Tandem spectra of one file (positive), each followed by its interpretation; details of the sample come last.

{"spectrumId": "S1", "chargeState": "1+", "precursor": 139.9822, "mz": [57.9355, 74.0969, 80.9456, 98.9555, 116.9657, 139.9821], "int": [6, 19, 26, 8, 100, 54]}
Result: Reads as inorganic or metal-containing ion. Eluted at 180 s.

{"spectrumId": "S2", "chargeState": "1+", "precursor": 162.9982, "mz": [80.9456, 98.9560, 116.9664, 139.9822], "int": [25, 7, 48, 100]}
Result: Reads as inorganic or metal-containing ion. Eluted at 183 s.

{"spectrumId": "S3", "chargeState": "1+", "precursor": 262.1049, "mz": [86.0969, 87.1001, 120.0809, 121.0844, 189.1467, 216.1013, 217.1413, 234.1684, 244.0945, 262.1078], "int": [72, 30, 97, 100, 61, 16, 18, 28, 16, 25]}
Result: C12H17NNaO4+; most likely C12H17NO4 as [M+Na]+. No structure assigned. Eluted at 191 s.

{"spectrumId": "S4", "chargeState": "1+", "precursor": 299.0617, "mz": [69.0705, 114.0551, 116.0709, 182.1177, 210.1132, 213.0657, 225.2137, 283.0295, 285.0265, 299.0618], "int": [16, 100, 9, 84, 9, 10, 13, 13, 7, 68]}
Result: Tentative composition C12H16N2O3PS+. This scan alone may not settle the call. Eluted at 177 s.

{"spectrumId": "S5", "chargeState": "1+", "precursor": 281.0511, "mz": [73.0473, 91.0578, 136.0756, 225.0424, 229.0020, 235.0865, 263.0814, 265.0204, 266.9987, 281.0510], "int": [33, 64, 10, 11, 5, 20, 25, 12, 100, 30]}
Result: Reads as siloxane background ion. Eluted at 185 s.

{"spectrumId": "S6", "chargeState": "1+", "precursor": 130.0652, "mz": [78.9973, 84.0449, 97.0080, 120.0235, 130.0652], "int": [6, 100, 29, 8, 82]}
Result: Tentative composition C9H8N+. Some main peaks are unassigned, so the spectrum may be mixed. Eluted at 178 s.

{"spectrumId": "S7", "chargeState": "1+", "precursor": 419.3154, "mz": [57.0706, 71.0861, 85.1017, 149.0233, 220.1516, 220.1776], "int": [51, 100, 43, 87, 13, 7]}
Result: C26H43O4+; most likely C26H42O4 as [M+H]+. No structure assigned. Eluted at 184 s.
Chance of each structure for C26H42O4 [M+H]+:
  Diisononyl phthalate, CC(C)CCCCCCOC(=O)c1ccccc1C(=O)OCCCCCCC(C)C 0.30
  Bis(3,5,5-trimethylhexyl) phthalate, CC(CCOC(=O)c1ccccc1C(=O)OCCC(C)CC(C)(C)C)CC(C)(C)C 0.05
  bis(2,4-dimethylheptyl) benzene-1,2-dicarboxylate, CCCC(C)CC(C)COC(=O)c1ccccc1C(=O)OCC(C)CC(C)CCC 0.03
  none of these 0.62
Fragment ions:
  149.0233: C8H5O3+
  85.1017: C6H13+
  71.0861: C5H11+
  57.0706: C4H9+

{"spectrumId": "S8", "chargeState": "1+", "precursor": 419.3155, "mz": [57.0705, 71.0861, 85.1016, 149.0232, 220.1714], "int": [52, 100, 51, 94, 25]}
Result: C26H43O4+; most likely C26H42O4 as [M+H]+. No structure assigned. Eluted at 190 s.
Chance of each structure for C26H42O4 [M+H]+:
  Diisononyl phthalate, CC(C)CCCCCCOC(=O)c1ccccc1C(=O)OCCCCCCC(C)C 0.30
  Bis(3,5,5-trimethylhexyl) phthalate, CC(CCOC(=O)c1ccccc1C(=O)OCCC(C)CC(C)(C)C)CC(C)(C)C 0.05
  bis(2,4-dimethylheptyl) benzene-1,2-dicarboxylate, CCCC(C)CC(C)COC(=O)c1ccccc1C(=O)OCC(C)CC(C)CCC 0.03
  none of these 0.62
Fragment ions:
  149.0232: C8H5O3+
  85.1016: C6H13+
  71.0861: C5H11+
  57.0705: C4H9+

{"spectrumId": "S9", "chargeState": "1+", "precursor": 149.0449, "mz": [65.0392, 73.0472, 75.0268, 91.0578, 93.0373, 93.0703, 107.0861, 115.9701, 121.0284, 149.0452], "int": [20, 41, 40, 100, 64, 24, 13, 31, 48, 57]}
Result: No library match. No confident formula. Eluted at 197 s.

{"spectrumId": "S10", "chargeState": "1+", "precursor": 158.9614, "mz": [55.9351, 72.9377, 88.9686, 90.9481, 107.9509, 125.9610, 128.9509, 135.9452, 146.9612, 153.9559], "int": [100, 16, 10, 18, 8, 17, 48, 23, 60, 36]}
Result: Reads as inorganic or metal-containing ion. Eluted at 177 s.

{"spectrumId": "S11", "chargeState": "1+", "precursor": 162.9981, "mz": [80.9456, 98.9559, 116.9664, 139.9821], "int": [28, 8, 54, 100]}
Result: Reads as inorganic or metal-containing ion. Eluted at 192 s.

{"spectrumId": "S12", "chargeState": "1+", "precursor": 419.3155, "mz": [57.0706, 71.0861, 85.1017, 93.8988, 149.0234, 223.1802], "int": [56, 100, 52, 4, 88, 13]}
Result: C26H43O4+; most likely C26H42O4 as [M+H]+. No structure assigned. Class: Benzene and substituted derivatives. Eluted at 174 s.
Chance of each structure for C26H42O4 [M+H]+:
  Diisononyl phthalate, CC(C)CCCCCCOC(=O)c1ccccc1C(=O)OCCCCCCC(C)C 0.30
  Bis(3,5,5-trimethylhexyl) phthalate, CC(CCOC(=O)c1ccccc1C(=O)OCCC(C)CC(C)(C)C)CC(C)(C)C 0.05
  bis(2,4-dimethylheptyl) benzene-1,2-dicarboxylate, CCCC(C)CC(C)COC(=O)c1ccccc1C(=O)OCC(C)CC(C)CCC 0.03
  none of these 0.62
Fragment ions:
  149.0234: C8H5O3+
  85.1017: C6H13+
  71.0861: C5H11+
  57.0706: C4H9+

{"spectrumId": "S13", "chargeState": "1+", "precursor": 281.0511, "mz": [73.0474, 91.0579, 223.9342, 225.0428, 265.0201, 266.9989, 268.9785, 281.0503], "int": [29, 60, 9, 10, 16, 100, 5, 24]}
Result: Reads as siloxane background ion. Eluted at 190 s.

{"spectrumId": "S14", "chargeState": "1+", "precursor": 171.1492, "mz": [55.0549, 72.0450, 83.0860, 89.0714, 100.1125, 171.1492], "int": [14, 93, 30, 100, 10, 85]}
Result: C9H19N2O+; most likely C9H18N2O as [M+H]+. No structure assigned. Eluted at 174 s.
Chance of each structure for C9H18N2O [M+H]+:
  3-Cyclohexyl-1,1-dimethylurea, CN(C)C(=O)NC1CCCCC1 0.28
  none of these 0.72
Fragment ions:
  171.1492: C9H19N2O+ precursor
  100.1125: C6H14N+ (C3H5NO lost)
  89.0714: C3H9N2O+ (C6H10 lost)
  83.0860: C6H11+ (C3H8N2O lost)
  72.0450: C3H6NO+ (C6H13N lost)
  55.0549: C4H7+ (C5H12N2O lost)

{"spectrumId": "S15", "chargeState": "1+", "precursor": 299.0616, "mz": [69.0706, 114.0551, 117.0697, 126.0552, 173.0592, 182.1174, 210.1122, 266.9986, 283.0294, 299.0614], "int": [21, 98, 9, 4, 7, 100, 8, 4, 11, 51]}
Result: Tentative composition C12H16N2O3PS+. This scan alone may not settle the call. Eluted at 182 s.

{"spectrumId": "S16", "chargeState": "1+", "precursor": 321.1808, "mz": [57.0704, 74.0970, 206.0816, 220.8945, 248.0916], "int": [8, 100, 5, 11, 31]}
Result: C17H25N2O4+; most likely C17H24N2O4 as [M+H]+. No structure assigned. Eluted at 190 s.
Fragment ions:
  248.0916: C13H14NO4+ (C4H11N lost)
  206.0816: C11H12NO3+ (C6H13NO lost)
  74.0970: C4H12N+
  57.0704: C4H9+

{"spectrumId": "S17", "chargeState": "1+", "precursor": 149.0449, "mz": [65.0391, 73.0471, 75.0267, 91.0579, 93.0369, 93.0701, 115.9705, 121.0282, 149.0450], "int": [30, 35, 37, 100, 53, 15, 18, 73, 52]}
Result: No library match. No confident formula. Eluted at 191 s.

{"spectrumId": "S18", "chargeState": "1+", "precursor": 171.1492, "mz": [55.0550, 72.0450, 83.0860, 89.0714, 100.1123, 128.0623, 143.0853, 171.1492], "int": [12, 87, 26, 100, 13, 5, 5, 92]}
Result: C9H19N2O+; most likely C9H18N2O as [M+H]+. No structure assigned. Eluted at 180 s.
Chance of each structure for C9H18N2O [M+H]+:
  3-Cyclohexyl-1,1-dimethylurea, CN(C)C(=O)NC1CCCCC1 0.28
  none of these 0.72
Fragment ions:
  171.1492: C9H19N2O+ precursor
  100.1123: C6H14N+ (C3H5NO lost)
  89.0714: C3H9N2O+ (C6H10 lost)
  83.0860: C6H11+ (C3H8N2O lost)
  72.0450: C3H6NO+ (C6H13N lost)
  55.0550: C4H7+ (C5H12N2O lost)

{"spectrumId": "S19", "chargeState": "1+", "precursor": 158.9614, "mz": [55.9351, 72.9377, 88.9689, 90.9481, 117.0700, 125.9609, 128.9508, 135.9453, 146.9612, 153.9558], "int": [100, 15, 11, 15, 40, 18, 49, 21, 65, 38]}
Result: Reads as inorganic or metal-containing ion. Eluted at 197 s.

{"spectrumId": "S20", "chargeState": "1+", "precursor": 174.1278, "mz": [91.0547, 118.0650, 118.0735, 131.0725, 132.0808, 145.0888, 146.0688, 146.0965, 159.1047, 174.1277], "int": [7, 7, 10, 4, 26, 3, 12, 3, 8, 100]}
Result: C12H16N+; most likely C12H15N as [M+H]+. No structure assigned. Eluted at 172 s.
Chance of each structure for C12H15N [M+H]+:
  2,2,4-Trimethyl-1,2-dihydroquinoline, CC1=CC(C)(C)Nc2ccccc21 0.23
  none of these 0.77
Fragment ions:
  174.1277: C12H16N+ precursor
  159.1047: C11H13N+•
  146.0965: C10H12N+ (C2H4 lost)
  145.0888: C10H11N+•
  132.0808: C9H10N+ (C3H6 lost)
  131.0725: C9H9N+•
  118.0650: C8H8N+ (C4H8 lost)
  91.0547: C7H7+ (C5H9N lost)

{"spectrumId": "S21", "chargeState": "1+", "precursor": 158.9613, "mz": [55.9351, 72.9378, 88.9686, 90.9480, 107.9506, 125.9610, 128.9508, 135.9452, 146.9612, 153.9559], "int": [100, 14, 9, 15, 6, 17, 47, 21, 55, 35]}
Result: Reads as inorganic or metal-containing ion. Eluted at 191 s.

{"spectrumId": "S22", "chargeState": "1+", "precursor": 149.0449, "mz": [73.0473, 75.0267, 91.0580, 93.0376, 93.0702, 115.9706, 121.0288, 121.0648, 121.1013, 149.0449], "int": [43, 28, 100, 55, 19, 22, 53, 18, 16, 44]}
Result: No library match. No confident formula. Eluted at 184 s.

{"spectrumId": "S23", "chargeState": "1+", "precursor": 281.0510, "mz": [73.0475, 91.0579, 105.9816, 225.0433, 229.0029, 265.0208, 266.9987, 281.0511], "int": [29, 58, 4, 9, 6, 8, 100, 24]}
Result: Reads as siloxane background ion. Eluted at 196 s.

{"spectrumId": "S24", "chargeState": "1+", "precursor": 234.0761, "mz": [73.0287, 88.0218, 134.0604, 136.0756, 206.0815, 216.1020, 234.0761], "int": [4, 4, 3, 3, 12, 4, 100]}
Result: Tentative composition C12H12NO4+. Eluted at 179 s.
Chance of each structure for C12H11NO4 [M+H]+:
  5,7-dimethoxy-1H-indole-3,4-dicarbaldehyde, COc1cc(OC)c2[nH]cc(C=O)c2c1C=O 0.14
  none of these 0.86
Fragment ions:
  234.0761: C12H12NO4+ precursor
  206.0815: C11H12NO3+ (CO lost)
  136.0756: C8H10NO+ (C4H2O3 lost)
  134.0604: C8H8NO+ (C4H4O3 lost)
  73.0287: C3H5O2+ (C9H7NO2 lost)

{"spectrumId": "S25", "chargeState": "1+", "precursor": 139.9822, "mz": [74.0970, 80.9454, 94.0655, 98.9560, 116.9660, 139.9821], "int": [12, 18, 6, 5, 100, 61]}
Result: Reads as inorganic or metal-containing ion. Eluted at 174 s.

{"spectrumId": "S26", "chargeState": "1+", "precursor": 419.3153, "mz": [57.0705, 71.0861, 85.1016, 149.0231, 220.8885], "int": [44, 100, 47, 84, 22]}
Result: C26H43O4+; most likely C26H42O4 as [M+H]+. No structure assigned. Eluted at 196 s.
Chance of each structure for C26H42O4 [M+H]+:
  Diisononyl phthalate, CC(C)CCCCCCOC(=O)c1ccccc1C(=O)OCCCCCCC(C)C 0.30
  Bis(3,5,5-trimethylhexyl) phthalate, CC(CCOC(=O)c1ccccc1C(=O)OCCC(C)CC(C)(C)C)CC(C)(C)C 0.05
  bis(2,4-dimethylheptyl) benzene-1,2-dicarboxylate, CCCC(C)CC(C)COC(=O)c1ccccc1C(=O)OCC(C)CC(C)CCC 0.03
  none of these 0.62
Fragment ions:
  149.0231: C8H5O3+
  85.1016: C6H13+
  71.0861: C5H11+
  57.0705: C4H9+

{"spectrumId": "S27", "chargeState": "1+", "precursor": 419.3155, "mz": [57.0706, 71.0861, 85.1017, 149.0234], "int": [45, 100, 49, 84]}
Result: C26H43O4+; most likely C26H42O4 as [M+H]+. No structure assigned. Class: Benzene and substituted derivatives. Eluted at 179 s.
Chance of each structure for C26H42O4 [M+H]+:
  Diisononyl phthalate, CC(C)CCCCCCOC(=O)c1ccccc1C(=O)OCCCCCCC(C)C 0.30
  Bis(3,5,5-trimethylhexyl) phthalate, CC(CCOC(=O)c1ccccc1C(=O)OCCC(C)CC(C)(C)C)CC(C)(C)C 0.05
  bis(2,4-dimethylheptyl) benzene-1,2-dicarboxylate, CCCC(C)CC(C)COC(=O)c1ccccc1C(=O)OCC(C)CC(C)CCC 0.03
  none of these 0.62
Fragment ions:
  149.0234: C8H5O3+
  85.1017: C6H13+
  71.0861: C5H11+
  57.0706: C4H9+

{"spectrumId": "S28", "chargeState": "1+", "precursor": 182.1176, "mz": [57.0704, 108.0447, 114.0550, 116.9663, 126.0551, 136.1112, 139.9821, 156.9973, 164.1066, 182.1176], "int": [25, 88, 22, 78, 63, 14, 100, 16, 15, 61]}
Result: C10H16NO2+; most likely C10H15NO2 as [M+H]+. No structure assigned. Eluted at 178 s.
Chance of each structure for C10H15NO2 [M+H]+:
  Phlebopine A, CC(C)Cn1c(C=O)ccc1CO 0.14
  CC(C)(C)n1c(C=O)ccc1CO (in silico) 0.03
  none of these 0.83
Fragment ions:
  182.1176: C10H16NO2+ precursor
  164.1066: C10H14NO+ (H2O lost)
  126.0551: C6H8NO2+ (C4H8 lost)
  114.0550: C5H8NO2+ (C5H8 lost)
  108.0447: C6H6NO+ (C4H10O lost)
  57.0704: C4H9+ (C6H7NO2 lost)

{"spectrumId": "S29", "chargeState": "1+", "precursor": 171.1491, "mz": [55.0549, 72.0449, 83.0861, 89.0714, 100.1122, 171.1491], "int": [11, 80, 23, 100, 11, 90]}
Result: C9H19N2O+; most likely C9H18N2O as [M+H]+. No structure assigned. Eluted at 187 s.
Chance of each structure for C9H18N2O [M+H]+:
  3-Cyclohexyl-1,1-dimethylurea, CN(C)C(=O)NC1CCCCC1 0.28
  none of these 0.72
Fragment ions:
  171.1491: C9H19N2O+ precursor
  100.1122: C6H14N+ (C3H5NO lost)
  89.0714: C3H9N2O+ (C6H10 lost)
  83.0861: C6H11+ (C3H8N2O lost)
  72.0449: C3H6NO+ (C6H13N lost)
  55.0549: C4H7+ (C5H12N2O lost)

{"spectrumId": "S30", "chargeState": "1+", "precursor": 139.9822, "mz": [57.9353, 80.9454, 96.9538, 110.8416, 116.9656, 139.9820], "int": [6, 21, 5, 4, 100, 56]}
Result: Reads as inorganic or metal-containing ion. Eluted at 186 s.

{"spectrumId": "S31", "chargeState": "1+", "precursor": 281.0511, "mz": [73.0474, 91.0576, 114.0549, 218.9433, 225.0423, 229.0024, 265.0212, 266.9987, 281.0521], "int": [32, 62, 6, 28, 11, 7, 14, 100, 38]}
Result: Reads as siloxane background ion. Eluted at 179 s.

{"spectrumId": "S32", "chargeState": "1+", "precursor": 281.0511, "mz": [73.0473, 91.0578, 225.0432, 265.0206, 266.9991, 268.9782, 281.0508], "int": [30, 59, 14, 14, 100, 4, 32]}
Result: Reads as siloxane background ion. Eluted at 173 s.

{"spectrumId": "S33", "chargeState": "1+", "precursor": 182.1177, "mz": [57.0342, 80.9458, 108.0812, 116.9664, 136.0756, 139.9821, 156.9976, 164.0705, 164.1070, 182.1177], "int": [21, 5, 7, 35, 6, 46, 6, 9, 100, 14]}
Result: C10H16NO2+; most likely C10H15NO2 as [M+H]+. No structure assigned. Eluted at 172 s.
Chance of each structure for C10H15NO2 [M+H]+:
  Etilefrine, CCNCC(O)c1cccc(O)c1 0.14
  none of these 0.86
Fragment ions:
  182.1177: C10H16NO2+ precursor
  164.1070: C10H14NO+ (H2O lost)
  136.0756: C8H10NO+ (C2H6O lost)
  108.0812: C7H10N+ (C3H6O2 lost)
  57.0342: C3H5O+ (C7H11NO lost)

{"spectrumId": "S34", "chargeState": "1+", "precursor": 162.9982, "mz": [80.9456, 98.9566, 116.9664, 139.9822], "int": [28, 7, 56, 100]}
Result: Reads as inorganic or metal-containing ion. Eluted at 177 s.

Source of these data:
Organisms in the study include: Botrytis cinerea, Bacillus subtilis
Acquired on: Q Exactive HF
Preparation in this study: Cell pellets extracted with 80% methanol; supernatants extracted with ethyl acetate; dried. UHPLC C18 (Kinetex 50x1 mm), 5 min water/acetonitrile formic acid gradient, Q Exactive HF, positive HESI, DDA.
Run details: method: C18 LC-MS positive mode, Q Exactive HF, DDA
Data set: Botrytis-Bacillus - Interaction
